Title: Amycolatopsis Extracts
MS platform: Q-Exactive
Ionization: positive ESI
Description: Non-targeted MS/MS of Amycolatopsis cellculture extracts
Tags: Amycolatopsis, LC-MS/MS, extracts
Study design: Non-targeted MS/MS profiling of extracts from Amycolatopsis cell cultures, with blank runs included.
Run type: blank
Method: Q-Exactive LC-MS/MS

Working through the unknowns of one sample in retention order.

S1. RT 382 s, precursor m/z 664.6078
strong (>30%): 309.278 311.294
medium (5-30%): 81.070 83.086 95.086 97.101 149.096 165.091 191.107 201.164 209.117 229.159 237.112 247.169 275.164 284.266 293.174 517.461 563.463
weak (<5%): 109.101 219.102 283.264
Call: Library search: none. No formula scored well. By mass alone: 97.101 C7H13+, 83.086 C6H11+.

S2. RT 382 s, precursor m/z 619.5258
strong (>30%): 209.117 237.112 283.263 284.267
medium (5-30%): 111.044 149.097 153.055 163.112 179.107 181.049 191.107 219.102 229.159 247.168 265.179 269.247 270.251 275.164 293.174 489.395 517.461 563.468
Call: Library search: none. Ranked ion formulas (unconfirmed): C34H71N2O7+ (score 0.18, explains 89%).

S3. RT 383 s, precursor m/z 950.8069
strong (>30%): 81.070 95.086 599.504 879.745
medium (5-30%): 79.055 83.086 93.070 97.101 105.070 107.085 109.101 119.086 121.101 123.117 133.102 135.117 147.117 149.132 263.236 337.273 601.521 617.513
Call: Tentative composition C57H108NO9+. (p = 0.75).
Annotated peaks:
- 879.745 C57H99O6+ (H9NO3 lost)
- 617.513 C39H69O5+
- 601.521 C39H69O4+
- 337.273 C21H37O3+
- 263.236 C18H31O+
- 149.132 C11H17+
- 147.117 C11H15+
- 135.117 C10H15+
- 133.102 C10H13+
- 123.117 C9H15+
- 121.101 C9H13+
- 119.086 C9H11+
- 109.101 C8H13+
- 107.085 C8H11+
- 105.070 C8H9+
- 97.101 C7H13+
- 95.086 C7H11+
- 93.070 C7H9+
- 83.086 C6H11+
- 81.070 C6H9+
- 79.055 C6H7+

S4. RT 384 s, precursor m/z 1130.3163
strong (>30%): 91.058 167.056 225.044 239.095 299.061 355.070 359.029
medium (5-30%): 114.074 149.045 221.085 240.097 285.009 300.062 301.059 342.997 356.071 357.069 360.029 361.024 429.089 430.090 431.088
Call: Likely siloxane background ion. (p = 0.95)

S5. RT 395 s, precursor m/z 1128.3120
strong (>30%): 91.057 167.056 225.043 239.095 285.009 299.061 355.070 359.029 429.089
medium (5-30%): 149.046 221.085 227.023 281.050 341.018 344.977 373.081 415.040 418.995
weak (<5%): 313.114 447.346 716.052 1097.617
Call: Likely siloxane background ion. (p = 0.95)

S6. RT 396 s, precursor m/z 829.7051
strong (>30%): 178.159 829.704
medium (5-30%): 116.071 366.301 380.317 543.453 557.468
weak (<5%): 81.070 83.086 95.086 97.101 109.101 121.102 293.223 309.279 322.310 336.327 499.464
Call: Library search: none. No formula scored well. By mass alone: 116.071 C5H10NO2+, 97.101 C7H13+, 83.086 C6H11+.

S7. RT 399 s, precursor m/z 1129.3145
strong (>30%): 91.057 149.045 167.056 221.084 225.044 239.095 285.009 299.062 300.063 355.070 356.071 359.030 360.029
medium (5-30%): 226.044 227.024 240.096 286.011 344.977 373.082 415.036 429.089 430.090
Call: Likely siloxane background ion. (p = 0.95)

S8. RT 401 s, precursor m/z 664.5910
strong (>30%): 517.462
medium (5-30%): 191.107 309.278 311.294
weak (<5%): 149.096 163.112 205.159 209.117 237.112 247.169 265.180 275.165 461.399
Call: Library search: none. Ranked ion formulas (unconfirmed): C41H78NO5+ (score 0.62, explains 100%). The first would be C41H74O5 as [M+NH4]+. Under C41H78NO5+: fragment formulas: 517.462 C34H61O3+, 311.294 C20H39O2+, 309.278 C20H37O2+, 265.180 C16H25O3+, 209.117 C12H17O3+, 191.107 C12H15O2+.

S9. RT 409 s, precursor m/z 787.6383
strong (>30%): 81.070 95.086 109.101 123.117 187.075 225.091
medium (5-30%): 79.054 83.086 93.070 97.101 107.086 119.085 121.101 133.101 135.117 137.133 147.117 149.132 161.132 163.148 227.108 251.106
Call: Ion C56H83O2+, likely [M+H]+ of C56H82O2; structure open. Class: Prenol lipids. (p = 0.82).
Candidates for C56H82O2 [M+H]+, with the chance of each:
- beta-dihydromenaquinone-9, CC(C)=CCCC(C)=CCCC(C)=CCCC(C)=CCCC(C)=CCCC(C)=CCCC(C)=CCCC(C)CCCC(C)=CCC1=C(C)C(=O)c2ccccc2C1=O (0.16)
- other (0.84)
Annotated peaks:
- 251.106 C17H15O2+
- 227.108 C15H15O2+
- 225.091 C15H13O2+
- 187.075 C12H11O2+
- 163.148 C12H19+
- 161.132 C12H17+
- 149.132 C11H17+
- 147.117 C11H15+
- 137.133 C10H17+
- 135.117 C10H15+
- 133.101 C10H13+
- 123.117 C9H15+
- 121.101 C9H13+
- 119.085 C9H11+
- 109.101 C8H13+
- 107.086 C8H11+
- 97.101 C7H13+
- 95.086 C7H11+
- 93.070 C7H9+
- 83.086 C6H11+
- 81.070 C6H9+
- 79.054 C6H7+

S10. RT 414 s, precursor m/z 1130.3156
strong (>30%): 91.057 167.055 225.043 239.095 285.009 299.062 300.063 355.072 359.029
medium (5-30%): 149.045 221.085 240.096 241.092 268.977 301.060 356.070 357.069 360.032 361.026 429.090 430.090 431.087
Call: Likely siloxane background ion. (p = 0.95)

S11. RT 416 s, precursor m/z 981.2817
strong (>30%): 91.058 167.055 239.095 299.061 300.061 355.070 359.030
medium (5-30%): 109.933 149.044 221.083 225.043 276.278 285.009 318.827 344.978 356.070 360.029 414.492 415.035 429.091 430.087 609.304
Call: Likely siloxane background ion. (p = 0.95)

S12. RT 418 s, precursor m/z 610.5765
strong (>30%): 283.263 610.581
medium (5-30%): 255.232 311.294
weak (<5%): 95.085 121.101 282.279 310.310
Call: Tentative composition C38H76NO4+. (p = 0.82).
Candidates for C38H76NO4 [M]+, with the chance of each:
- bis(2-hexadecanoyloxyethyl)-dimethylazanium, CCCCCCCCCCCCCCCC(=O)OCC[N+](C)(C)CCOC(=O)CCCCCCCCCCCCCCC (0.36)
- other (0.64)
Annotated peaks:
- 610.581 C38H76NO4+ precursor
- 311.294 C20H39O2+
- 283.263 C18H35O2+
- 255.232 C16H31O2+

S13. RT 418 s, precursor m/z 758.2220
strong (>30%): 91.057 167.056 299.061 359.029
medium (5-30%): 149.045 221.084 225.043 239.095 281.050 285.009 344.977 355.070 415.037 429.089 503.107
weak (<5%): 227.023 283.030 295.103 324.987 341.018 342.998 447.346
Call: Likely siloxane background ion. (p = 0.95)

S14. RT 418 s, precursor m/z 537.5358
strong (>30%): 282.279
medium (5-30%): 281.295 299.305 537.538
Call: Likely N-[2-(hexadecanoylamino)ethyl]hexadecanamide, CCCCCCCCCCCCCCCC(=O)NCCNC(=O)CCCCCCCCCCCCCCC or a close isomer (C34H68N2O2, [M+H]+). Class: Fatty Acyls. (p = 0.73).
Candidates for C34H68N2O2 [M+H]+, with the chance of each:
- N-[2-(hexadecanoylamino)ethyl]hexadecanamide, CCCCCCCCCCCCCCCC(=O)NCCNC(=O)CCCCCCCCCCCCCCC (0.73)
- 2-hexyl-N-[2-(2-hexyldecanoylamino)ethyl]decanamide, CCCCCCCCC(CCCCCC)C(=O)NCCNC(=O)C(CCCCCC)CCCCCCCC (0.04)
- other (0.23)
Annotated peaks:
- 537.538 C34H69N2O2+ precursor
- 299.305 C18H39N2O+
- 282.279 C18H36NO+
- 281.295 C18H37N2+

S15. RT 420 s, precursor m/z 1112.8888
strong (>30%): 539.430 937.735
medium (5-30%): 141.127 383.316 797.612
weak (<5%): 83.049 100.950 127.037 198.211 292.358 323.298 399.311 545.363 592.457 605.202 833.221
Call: Ion C64H122NO13+, likely [M+NH4]+ of C64H118O13; structure open. (p = 0.79).
Candidates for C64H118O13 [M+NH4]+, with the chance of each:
- CCCCCCCCC(=O)OCC(COCC(COC(=O)CCCCCCCC)(COC(=O)CCCCCCCC)COC(=O)CCCCCCCC)(COC(=O)CCCCCCCC)COC(=O)CCCCCCCC (0.35)
- CC(C)CCCCCC(=O)OCC(COCC(COC(=O)CCCCCC(C)C)(COC(=O)CCCCCC(C)C)COC(=O)CCCCCC(C)C)(COC(=O)CCCCCC(C)C)COC(=O)CCCCCC(C)C (0.26)
- CC(CC(=O)OCC(COCC(COC(=O)CC(C)CC(C)(C)C)(COC(=O)CC(C)CC(C)(C)C)COC(=O)CC(C)CC(C)(C)C)(COC(=O)CC(C)CC(C)(C)C)COC(=O)CC(C)CC(C)(C)C)CC(C)(C)C (0.06)
- other (0.33)
Annotated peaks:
- 937.735 C55H101O11+
- 797.612 C46H85O10+
- 399.311 C23H43O5+
- 383.316 C23H43O4+
- 141.127 C9H17O+

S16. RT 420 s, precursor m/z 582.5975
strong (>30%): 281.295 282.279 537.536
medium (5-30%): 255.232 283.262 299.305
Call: Tentatively N-[2-(hexadecanoylamino)ethyl]octadecanamide, CCCCCCCCCCCCCCCCCC(=O)NCCNC(=O)CCCCCCCCCCCCCCC or a related isomer (C36H72N2O2, [M+NH4]+). (p = 0.64).
Candidates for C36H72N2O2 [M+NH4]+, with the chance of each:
- N-[2-(hexadecanoylamino)ethyl]octadecanamide, CCCCCCCCCCCCCCCCCC(=O)NCCNC(=O)CCCCCCCCCCCCCCC (0.64)
- other (0.36)
Annotated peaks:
- 537.536 C34H69N2O2+ (C2H7N lost)
- 299.305 C18H39N2O+
- 283.262 C18H35O2+
- 282.279 C18H36NO+
- 281.295 C18H37N2+
- 255.232 C16H31O2+

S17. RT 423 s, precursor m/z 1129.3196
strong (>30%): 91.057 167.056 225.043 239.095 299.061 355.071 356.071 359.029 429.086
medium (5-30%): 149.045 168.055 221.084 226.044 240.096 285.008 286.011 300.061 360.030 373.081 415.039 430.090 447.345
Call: Likely siloxane background ion. (p = 0.95)

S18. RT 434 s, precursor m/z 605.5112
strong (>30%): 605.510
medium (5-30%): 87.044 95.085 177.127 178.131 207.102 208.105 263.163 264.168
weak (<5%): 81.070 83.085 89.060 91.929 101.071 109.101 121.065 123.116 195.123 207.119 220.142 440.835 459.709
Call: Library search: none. Ranked ion formulas (unconfirmed): C33H69N2O7+ (score 0.12, explains 91%). By mass alone: 101.071 C4H9N2O+, 89.060 C4H9O2+, 87.044 C4H7O2+, 83.085 C6H11+. Possible markers: 89.060 (polyethylene glycol unit).

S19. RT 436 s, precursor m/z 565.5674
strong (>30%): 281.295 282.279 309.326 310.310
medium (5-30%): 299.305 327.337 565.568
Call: Likely N-[2-(hexadecanoylamino)ethyl]octadecanamide, CCCCCCCCCCCCCCCCCC(=O)NCCNC(=O)CCCCCCCCCCCCCCC or a close isomer (C36H72N2O2, [M+H]+). (p = 0.73).
Candidates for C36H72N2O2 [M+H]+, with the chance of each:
- N-[2-(hexadecanoylamino)ethyl]octadecanamide, CCCCCCCCCCCCCCCCCC(=O)NCCNC(=O)CCCCCCCCCCCCCCC (0.73)
- other (0.27)
Annotated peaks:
- 565.568 C36H73N2O2+ precursor
- 327.337 C20H43N2O+
- 310.310 C20H40NO+
- 309.326 C20H41N2+
- 299.305 C18H39N2O+
- 282.279 C18H36NO+
- 281.295 C18H37N2+

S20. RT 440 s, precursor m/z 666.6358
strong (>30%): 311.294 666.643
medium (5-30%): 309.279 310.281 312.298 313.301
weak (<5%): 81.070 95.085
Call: Ion C42H82NO4+, likely [M]+ of C42H82NO4; structure open. The selected precursor is its M+2 isotope peak. (p = 0.70)

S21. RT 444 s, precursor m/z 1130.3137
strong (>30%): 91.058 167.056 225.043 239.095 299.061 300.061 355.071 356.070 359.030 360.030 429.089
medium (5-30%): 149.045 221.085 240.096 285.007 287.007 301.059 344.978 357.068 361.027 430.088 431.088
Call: Likely siloxane background ion. (p = 0.95)

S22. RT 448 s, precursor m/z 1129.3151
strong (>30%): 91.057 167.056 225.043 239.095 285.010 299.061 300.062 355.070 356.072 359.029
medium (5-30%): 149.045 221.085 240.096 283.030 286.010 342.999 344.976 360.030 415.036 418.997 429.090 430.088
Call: Likely siloxane background ion. (p = 0.95)
